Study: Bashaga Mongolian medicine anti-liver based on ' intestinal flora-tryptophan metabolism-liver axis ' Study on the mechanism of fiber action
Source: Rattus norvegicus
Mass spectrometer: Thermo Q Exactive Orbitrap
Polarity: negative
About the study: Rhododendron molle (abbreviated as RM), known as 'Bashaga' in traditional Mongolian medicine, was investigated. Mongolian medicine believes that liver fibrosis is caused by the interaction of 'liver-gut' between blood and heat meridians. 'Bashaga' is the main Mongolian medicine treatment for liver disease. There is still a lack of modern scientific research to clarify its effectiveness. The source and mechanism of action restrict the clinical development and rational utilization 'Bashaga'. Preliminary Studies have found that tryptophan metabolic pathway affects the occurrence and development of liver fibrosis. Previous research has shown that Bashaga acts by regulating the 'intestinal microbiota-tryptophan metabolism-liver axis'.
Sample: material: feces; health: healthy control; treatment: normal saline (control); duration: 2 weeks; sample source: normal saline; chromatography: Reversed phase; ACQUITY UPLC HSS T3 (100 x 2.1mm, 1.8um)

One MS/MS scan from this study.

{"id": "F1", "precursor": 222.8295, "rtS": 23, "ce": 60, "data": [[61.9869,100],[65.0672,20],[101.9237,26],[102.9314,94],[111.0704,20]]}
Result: Likely inorganic or metal-containing ion. This scan alone may not settle the call. Confidence 0.78.
